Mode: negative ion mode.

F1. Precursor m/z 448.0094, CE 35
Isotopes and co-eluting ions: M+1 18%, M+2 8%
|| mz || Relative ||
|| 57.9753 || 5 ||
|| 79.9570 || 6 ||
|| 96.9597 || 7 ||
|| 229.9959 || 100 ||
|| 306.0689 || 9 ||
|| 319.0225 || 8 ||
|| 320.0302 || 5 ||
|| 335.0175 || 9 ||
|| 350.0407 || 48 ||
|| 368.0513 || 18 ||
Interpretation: [M-H]- of C15H13F2N3O7S2; a weak lead is COc1c(OS(=O)(=O)O)ccnc1CS(=O)c1nc2ccc(OC(F)F)cc2[nH]1 or something close to it. Likely class: Benzimidazoles. Estimated probability 0.53. tR 0.9 min.
Chance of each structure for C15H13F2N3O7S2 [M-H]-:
COc1c(OS(=O)(=O)O)ccnc1CS(=O)c1nc2ccc(OC(F)F)cc2[nH]1, p=0.41
none of these, p=0.59
Fragment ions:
368.0513 = C15H12F2N3O4S- (SO3 lost)
306.0689 = C14H10F2N3O3-
96.9597 = HO4S-
57.9753 = CNS-

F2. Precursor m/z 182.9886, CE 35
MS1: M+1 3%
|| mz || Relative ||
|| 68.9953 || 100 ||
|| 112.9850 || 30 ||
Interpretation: Composition C3HF6O2-; not identified further. This scan alone may not settle the call. Estimated probability 0.93. tR 0.9 min.
Fragment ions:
112.9850 = C2F3O2- (CHF3 lost)
68.9953 = CF3-

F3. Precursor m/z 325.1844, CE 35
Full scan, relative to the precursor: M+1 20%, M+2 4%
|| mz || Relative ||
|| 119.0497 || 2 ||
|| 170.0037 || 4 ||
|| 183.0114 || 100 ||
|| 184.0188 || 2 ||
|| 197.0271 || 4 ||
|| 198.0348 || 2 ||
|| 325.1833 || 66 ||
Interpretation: [M-H]- of C18H30O3S; a weak lead is 4-dodecan-6-ylbenzenesulfonic acid, CCCCCCC(CCCCC)c1ccc(S(=O)(=O)O)cc1 or something close to it. Likely class: Benzene and substituted derivatives. Estimated probability 0.52. tR 0.9 min.
Chance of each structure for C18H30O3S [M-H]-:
4-dodecan-3-ylbenzenesulfonic acid, CCCCCCCCCC(CC)c1ccc(S(=O)(=O)O)cc1, p=0.30
4-dodecan-2-ylbenzenesulfonic acid, CCCCCCCCCCC(C)c1ccc(S(=O)(=O)O)cc1, p=0.09
4-dodecan-6-ylbenzenesulfonic acid, CCCCCCC(CCCCC)c1ccc(S(=O)(=O)O)cc1, p=0.03
4-(4,6,8-trimethylnonan-3-yl)benzenesulfonic acid, CCC(c1ccc(S(=O)(=O)O)cc1)C(C)CC(C)CC(C)C, p=0.03
none of these, p=0.55
Fragment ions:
325.1833 = C18H29O3S- precursor
197.0271 = C9H9O3S-
183.0114 = C8H7O3S-

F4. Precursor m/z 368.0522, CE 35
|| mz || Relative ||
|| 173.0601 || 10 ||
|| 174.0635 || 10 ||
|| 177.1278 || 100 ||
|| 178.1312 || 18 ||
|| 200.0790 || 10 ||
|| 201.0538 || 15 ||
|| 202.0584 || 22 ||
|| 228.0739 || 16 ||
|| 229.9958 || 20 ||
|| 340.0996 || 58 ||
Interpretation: Ion formula probably C15H12F2N3O4S-. May be an in-source fragment. The spectrum may be mixed. tR 0.9 min.

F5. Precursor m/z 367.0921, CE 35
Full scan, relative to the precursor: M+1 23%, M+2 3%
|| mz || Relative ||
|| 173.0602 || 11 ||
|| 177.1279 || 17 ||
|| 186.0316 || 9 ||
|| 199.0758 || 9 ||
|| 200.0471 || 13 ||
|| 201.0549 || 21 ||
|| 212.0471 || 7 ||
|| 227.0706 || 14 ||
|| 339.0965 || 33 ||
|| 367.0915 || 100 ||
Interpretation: Ion formula probably C22H18ClO3-. The selected precursor is its M+2 isotope peak. Estimated probability 0.86. tR 0.9 min.

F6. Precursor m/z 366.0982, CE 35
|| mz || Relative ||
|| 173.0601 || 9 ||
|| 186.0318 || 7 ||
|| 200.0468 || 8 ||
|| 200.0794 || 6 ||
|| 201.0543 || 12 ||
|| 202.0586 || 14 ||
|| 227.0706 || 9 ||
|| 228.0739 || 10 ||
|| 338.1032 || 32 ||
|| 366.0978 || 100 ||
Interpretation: Composition C22H18ClO3-; not identified further. The selected precursor is its M+1 isotope peak. tR 0.9 min.

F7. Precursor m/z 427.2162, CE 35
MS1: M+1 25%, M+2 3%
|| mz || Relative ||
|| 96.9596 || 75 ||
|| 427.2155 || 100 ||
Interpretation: C22H35O6S-; most likely C22H36O6S as [M-H]-. No structure assigned. Estimated probability 0.79. tR 0.9 min.
Fragment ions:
427.2155 = C22H35O6S- precursor
96.9596 = HO4S-

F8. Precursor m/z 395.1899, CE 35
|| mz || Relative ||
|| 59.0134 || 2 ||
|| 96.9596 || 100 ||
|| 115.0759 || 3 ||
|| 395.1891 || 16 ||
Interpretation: [M-H]- of C21H32O5S, probably pregnenolone sulfate, CC(=O)C1CCC2C3CC=C4CC(OS(=O)(=O)O)CCC4(C)C3CCC12C. Likely class: Steroids and steroid derivatives. Estimated probability 0.78. The spectrum may be mixed. tR 0.9 min.
Chance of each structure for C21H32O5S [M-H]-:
pregnenolone sulfate, CC(=O)C1CCC2C3CC=C4CC(OS(=O)(=O)O)CCC4(C)C3CCC12C, p=0.78
none of these, p=0.22
Fragment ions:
395.1891 = C21H31O5S- precursor
96.9596 = HO4S- hydrogen sulfate

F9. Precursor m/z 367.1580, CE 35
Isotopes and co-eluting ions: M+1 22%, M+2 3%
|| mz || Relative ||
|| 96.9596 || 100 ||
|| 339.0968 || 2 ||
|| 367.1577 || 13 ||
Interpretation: [M-H]- of C19H28O5S; best candidate, uncertain: dehydroepiandrosterone sulfate, CC12CCC3C(CC=C4CC(OS(=O)(=O)O)CCC43C)C1CCC2=O. Estimated probability 0.65. tR 1.0 min.
Chance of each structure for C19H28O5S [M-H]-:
dehydroepiandrosterone sulfate, CC12CCC3C(CC=C4CC(OS(=O)(=O)O)CCC43C)C1CCC2=O, p=0.65
CC1CC2C(CC=C3CC(OS(=O)(=O)O)CCC32C)C2CCC(=O)C12, p=0.05
CC12CCCCC1=CCC1C2CCC2(COS(=O)(=O)O)C(=O)CCC12, p=0.04
none of these, p=0.26
Fragment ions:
367.1577 = C19H27O5S- precursor
96.9596 = HO4S-

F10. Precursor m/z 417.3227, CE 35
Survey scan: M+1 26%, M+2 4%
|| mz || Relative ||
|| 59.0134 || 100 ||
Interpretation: Composition C23H45O6-; not identified further. This scan alone may not settle the call. Estimated probability 0.92. tR 1.0 min.
Fragment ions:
59.0134 = C2H3O2-

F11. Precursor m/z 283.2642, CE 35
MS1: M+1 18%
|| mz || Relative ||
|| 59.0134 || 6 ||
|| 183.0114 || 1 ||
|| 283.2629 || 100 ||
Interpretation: C18H35O2-; most likely C18H36O2 as [M-H]-. No structure assigned. This scan alone may not settle the call. Estimated probability 0.89. tR 1.0 min.
Chance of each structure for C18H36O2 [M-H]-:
Palmityl acetate, CCCCCCCCCCCCCCCCOC(C)=O, p=0.29
none of these, p=0.71
Fragment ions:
283.2629 = C18H35O2- precursor
59.0134 = C2H3O2-

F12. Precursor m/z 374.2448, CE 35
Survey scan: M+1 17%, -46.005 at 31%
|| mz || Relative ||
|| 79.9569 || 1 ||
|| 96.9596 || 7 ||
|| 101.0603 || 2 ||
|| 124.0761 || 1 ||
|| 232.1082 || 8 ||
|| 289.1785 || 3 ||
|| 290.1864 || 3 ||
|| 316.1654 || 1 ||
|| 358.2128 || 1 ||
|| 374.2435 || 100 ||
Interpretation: Ion formula probably C21H32N3O3-. Estimated probability 0.85. tR 1.0 min.
Fragment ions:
374.2435 = C21H32N3O3- precursor
358.2128 = C20H28N3O3- (CH4 lost)
316.1654 = C17H22N3O3- (C4H10 lost)
290.1864 = C16H24N3O2- (C5H8O lost)
232.1082 = C12H14N3O2-
124.0761 = C7H10NO-
101.0603 = C5H9O2-

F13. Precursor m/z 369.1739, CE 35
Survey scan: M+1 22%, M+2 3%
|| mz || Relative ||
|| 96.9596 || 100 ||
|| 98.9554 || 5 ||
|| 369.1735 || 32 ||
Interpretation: [M-H]- of C19H30O5S, probably epiandrosterone sulfate, CC12CCC3C(CCC4CC(OS(=O)(=O)O)CCC43C)C1CCC2=O. Likely class: Steroids and steroid derivatives. Estimated probability 0.78. tR 1.0 min.
Chance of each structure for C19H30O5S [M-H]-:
epiandrosterone sulfate, CC12CCC3C(CCC4CC(OS(=O)(=O)O)CCC43C)C1CCC2=O, p=0.78
4-androsten-3beta,17beta-diol 17-sulfate, CC12CCC(O)C=C1CCC1C2CCC2(C)C(OS(=O)(=O)O)CCC12, p=0.05
none of these, p=0.17
Fragment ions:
369.1735 = C19H29O5S- precursor
96.9596 = HO4S- hydrogen sulfate

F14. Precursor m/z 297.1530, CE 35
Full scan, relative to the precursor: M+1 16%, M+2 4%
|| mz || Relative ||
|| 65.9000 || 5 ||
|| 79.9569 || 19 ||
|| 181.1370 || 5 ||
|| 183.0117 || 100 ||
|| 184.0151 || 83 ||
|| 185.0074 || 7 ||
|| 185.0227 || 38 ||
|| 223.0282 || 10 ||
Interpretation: C16H25O3S-; most likely C16H26O3S as [M-H]-. No structure assigned. Much of the strong signal is not assigned to this ion. tR 1.0 min.

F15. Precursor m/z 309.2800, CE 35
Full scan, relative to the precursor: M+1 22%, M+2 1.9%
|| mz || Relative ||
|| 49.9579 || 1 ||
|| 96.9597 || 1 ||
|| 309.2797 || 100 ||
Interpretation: Ion formula probably C20H37O2-. This scan alone may not settle the call. tR 1.0 min.

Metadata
Organism: Homo sapiens
MS platform: Thermo Orbitrap Fusion Lumos Tribrid
Material: bone marrow serum
Treatment: CD19 CAR T cell therapy
Time: day 28 after CAR T infusion
Method: HILIC negative
Clinical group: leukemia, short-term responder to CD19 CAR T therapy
Run details: outcome: Short term responders
Title: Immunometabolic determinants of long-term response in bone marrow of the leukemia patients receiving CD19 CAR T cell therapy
